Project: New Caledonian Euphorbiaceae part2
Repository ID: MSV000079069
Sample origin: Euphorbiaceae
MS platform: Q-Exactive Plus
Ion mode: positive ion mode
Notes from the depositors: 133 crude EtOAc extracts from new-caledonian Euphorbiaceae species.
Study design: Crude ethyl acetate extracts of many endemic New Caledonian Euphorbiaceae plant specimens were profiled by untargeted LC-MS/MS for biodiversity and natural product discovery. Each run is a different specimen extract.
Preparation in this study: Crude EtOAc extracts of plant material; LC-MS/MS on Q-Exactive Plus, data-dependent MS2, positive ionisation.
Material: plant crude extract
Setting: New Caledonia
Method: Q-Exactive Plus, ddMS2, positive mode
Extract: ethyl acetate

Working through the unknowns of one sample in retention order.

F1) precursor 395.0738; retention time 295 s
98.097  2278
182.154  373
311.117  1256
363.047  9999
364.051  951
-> By mass alone: 98.097 C6H12N+. Formula: undetermined. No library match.

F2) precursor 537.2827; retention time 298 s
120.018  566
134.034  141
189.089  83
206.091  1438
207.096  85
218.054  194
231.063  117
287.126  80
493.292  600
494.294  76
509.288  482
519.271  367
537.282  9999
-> Formula: undetermined. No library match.

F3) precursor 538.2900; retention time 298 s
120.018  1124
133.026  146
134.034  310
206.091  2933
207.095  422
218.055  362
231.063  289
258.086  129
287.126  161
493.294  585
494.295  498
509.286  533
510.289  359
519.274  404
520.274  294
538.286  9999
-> Formula: undetermined. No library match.

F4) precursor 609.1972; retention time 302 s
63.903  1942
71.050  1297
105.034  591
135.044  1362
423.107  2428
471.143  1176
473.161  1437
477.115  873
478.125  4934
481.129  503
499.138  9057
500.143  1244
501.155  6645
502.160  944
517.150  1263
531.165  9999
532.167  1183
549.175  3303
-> By mass alone: 71.050 C4H7O+. Formula: undetermined. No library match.

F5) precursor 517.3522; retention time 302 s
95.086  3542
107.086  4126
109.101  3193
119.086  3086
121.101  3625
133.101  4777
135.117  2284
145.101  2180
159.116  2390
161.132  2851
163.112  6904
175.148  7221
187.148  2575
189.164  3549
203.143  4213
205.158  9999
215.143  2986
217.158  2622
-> By mass alone: 161.132 C12H17+, 159.116 C12H15+, 119.086 C9H11+, 109.101 C8H13+, 107.086 C8H11+, 95.086 C7H11+. Formula: undetermined. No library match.

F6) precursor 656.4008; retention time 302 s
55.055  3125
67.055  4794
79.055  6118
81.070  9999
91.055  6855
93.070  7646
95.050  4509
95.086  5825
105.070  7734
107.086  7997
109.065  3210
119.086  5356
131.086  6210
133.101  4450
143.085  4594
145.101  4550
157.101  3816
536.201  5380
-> By mass alone: 157.101 C12H13+, 143.085 C11H11+, 131.086 C10H11+, 119.086 C9H11+, 107.086 C8H11+, 105.070 C8H9+, 95.086 C7H11+, 95.050 C6H7O+, 93.070 C7H9+, 91.055 C7H7+, 81.070 C6H9+, 79.055 C6H7+, 67.055 C5H7+, 55.055 C4H7+. Commonly read as 91.055 (benzyl or tropylium), though other structures fit. Formula: undetermined. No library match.

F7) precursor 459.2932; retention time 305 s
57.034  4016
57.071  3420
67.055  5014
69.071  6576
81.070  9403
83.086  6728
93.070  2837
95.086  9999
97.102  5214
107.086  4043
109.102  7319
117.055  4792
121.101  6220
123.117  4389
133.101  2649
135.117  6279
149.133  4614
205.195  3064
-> By mass alone: 149.133 C11H17+, 117.055 C5H9O3+, 109.102 C8H13+, 107.086 C8H11+, 97.102 C7H13+, 95.086 C7H11+, 93.070 C7H9+, 83.086 C6H11+, 81.070 C6H9+, 69.071 C5H9+, 67.055 C5H7+, 57.071 C4H9+, 57.034 C3H5O+. Formula: undetermined. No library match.

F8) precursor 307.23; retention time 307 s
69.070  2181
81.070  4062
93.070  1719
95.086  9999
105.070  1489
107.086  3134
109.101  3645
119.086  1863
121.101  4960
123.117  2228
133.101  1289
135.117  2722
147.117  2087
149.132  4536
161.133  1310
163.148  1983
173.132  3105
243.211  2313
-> By mass alone: 107.086 C8H11+, 105.070 C8H9+, 95.086 C7H11+, 93.070 C7H9+, 81.070 C6H9+, 69.070 C5H9+. Formula: undetermined. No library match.

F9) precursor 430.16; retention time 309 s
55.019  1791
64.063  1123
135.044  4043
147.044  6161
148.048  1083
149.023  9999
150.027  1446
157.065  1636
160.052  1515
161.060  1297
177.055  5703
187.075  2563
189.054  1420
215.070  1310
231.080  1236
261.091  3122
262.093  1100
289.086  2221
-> Tentative composition C23H25O8+. What was isolated is the M+1 isotope of that ion.

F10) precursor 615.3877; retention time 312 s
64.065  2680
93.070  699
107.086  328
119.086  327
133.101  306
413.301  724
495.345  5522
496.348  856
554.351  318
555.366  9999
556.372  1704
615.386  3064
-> By mass alone: 93.070 C7H9+. Formula: undetermined. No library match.

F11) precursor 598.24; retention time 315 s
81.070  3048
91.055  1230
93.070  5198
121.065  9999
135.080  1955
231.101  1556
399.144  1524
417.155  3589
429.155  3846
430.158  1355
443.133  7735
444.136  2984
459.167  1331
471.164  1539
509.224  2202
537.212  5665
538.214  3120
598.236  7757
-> By mass alone: 93.070 C7H9+, 91.055 C7H7+, 81.070 C6H9+. Formula: undetermined. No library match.

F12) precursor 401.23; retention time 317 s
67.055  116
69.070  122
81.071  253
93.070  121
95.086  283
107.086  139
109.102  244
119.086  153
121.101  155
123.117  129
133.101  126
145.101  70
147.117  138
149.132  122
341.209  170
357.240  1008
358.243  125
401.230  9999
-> By mass alone: 149.132 C11H17+, 119.086 C9H11+, 109.102 C8H13+, 107.086 C8H11+, 95.086 C7H11+, 93.070 C7H9+, 81.071 C6H9+, 69.070 C5H9+, 67.055 C5H7+. Formula: undetermined. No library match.

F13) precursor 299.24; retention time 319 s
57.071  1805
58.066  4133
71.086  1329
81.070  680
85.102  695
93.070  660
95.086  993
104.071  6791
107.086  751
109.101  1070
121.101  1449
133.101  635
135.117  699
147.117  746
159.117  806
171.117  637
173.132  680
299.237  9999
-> By mass alone: 109.101 C8H13+, 95.086 C7H11+, 93.070 C7H9+, 85.102 C6H13+, 81.070 C6H9+, 71.086 C5H11+, 58.066 C3H8N+, 57.071 C4H9+. Formula: undetermined. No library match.

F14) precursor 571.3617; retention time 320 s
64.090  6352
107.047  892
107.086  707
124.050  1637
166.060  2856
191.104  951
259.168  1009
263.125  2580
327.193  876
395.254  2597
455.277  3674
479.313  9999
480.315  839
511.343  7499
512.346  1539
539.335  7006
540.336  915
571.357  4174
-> By mass alone: 107.086 C8H11+. Formula: undetermined. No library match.

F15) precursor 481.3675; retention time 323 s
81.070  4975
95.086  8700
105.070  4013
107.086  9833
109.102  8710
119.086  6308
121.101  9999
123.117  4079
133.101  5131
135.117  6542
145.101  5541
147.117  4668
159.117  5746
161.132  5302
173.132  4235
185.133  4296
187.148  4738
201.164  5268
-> By mass alone: 173.132 C13H17+, 161.132 C12H17+, 159.117 C12H15+, 119.086 C9H11+, 109.102 C8H13+, 107.086 C8H11+, 105.070 C8H9+, 95.086 C7H11+, 81.070 C6H9+. Formula: undetermined. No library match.

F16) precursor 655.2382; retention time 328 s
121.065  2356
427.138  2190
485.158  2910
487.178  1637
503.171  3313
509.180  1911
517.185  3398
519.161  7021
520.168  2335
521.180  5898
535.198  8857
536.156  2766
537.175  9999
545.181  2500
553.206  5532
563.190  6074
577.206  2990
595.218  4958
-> Formula: undetermined. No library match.

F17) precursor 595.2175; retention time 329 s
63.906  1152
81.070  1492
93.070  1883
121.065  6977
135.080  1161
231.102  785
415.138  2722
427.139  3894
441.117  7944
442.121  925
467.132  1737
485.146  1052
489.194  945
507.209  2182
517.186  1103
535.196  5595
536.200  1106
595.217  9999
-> By mass alone: 93.070 C7H9+, 81.070 C6H9+. Formula: undetermined. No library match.

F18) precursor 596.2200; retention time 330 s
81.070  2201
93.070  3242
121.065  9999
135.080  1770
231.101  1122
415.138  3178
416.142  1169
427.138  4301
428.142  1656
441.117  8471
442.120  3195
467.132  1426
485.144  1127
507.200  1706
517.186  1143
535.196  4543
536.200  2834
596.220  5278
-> By mass alone: 93.070 C7H9+, 81.070 C6H9+. Formula: undetermined. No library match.

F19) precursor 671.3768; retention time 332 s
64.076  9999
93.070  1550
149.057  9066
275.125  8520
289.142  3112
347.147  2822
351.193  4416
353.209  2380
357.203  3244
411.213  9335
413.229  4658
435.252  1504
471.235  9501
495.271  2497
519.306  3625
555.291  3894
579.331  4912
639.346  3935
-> By mass alone: 93.070 C7H9+. Formula: undetermined. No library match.

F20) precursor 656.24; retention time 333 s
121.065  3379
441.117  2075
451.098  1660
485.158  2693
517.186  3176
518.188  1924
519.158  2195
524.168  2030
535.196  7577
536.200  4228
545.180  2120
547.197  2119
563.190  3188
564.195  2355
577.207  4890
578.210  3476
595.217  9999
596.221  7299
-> By mass alone: 121.065 C8H9O+. Formula: undetermined. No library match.

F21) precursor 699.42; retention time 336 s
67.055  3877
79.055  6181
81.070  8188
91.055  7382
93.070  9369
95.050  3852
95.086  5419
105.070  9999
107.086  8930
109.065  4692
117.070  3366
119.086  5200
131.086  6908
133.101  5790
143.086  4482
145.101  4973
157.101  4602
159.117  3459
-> By mass alone: 159.117 C12H15+, 157.101 C12H13+, 143.086 C11H11+, 131.086 C10H11+, 119.086 C9H11+, 117.070 C9H9+, 109.065 C7H9O+, 107.086 C8H11+, 105.070 C8H9+, 95.086 C7H11+, 95.050 C6H7O+, 93.070 C7H9+, 91.055 C7H7+, 81.070 C6H9+, 79.055 C6H7+, 67.055 C5H7+. Commonly read as 91.055 (benzyl or tropylium), though other structures fit. Formula: undetermined. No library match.

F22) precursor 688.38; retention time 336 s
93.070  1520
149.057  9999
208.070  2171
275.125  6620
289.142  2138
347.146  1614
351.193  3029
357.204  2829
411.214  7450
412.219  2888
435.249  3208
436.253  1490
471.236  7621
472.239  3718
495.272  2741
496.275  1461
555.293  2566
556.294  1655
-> By mass alone: 93.070 C7H9+. Formula: undetermined. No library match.

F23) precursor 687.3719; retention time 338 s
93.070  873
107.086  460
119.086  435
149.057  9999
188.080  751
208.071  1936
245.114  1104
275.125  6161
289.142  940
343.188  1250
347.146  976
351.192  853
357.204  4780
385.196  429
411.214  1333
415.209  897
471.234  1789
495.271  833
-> By mass alone: 93.070 C7H9+. Formula: undetermined. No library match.

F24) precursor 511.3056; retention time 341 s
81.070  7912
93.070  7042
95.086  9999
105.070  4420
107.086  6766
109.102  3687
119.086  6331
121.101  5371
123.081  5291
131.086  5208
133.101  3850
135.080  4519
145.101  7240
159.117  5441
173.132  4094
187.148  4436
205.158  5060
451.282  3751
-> By mass alone: 173.132 C13H17+, 159.117 C12H15+, 131.086 C10H11+, 123.081 C8H11O+, 119.086 C9H11+, 109.102 C8H13+, 107.086 C8H11+, 105.070 C8H9+, 95.086 C7H11+, 93.070 C7H9+, 81.070 C6H9+. Formula: undetermined. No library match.

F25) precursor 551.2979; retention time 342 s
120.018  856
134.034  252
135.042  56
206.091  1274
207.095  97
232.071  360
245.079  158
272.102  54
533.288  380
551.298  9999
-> Formula: undetermined. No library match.
